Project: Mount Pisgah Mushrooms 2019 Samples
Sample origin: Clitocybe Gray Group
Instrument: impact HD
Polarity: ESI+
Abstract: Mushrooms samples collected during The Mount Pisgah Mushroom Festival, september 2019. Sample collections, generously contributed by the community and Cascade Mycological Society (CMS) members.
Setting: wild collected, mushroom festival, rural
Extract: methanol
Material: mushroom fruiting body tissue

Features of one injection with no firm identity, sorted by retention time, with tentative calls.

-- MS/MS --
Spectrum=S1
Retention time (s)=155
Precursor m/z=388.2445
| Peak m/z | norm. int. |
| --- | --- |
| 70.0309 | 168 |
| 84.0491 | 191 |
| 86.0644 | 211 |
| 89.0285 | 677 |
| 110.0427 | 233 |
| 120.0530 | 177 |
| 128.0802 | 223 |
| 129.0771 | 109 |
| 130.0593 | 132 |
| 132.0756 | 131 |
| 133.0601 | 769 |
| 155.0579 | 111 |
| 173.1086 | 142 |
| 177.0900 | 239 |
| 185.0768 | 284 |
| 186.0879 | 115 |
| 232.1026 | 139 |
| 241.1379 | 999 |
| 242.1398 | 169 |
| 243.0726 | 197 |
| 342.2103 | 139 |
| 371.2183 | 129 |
Neutral losses: NH3 to 371.2183.

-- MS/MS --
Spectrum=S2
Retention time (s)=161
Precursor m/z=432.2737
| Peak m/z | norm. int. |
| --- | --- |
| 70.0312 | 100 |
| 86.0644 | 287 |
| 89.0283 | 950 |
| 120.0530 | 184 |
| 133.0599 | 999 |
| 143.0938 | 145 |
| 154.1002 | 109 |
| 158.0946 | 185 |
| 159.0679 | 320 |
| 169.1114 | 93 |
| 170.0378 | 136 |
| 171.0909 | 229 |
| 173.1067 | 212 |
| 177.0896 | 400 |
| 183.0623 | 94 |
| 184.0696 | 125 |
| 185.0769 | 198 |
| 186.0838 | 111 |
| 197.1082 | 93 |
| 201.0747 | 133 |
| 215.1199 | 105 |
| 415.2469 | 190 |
Neutral losses: NH3 to 415.2469. Small ions: 173.1067 C11H13N2+, 171.0909 C11H11N2+.

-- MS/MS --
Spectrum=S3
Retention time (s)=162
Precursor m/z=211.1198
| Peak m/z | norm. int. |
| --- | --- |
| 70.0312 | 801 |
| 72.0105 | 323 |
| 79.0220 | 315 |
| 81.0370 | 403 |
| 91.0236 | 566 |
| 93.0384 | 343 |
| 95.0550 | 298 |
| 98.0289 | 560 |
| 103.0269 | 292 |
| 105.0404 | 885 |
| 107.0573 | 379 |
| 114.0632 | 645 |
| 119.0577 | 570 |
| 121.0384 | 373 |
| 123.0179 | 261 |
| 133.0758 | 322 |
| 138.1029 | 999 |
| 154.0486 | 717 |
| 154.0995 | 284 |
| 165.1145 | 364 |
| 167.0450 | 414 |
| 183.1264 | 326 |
Neutral losses: CH2O2 to 165.1145. Small ions: 133.0758 C8H9N2+.
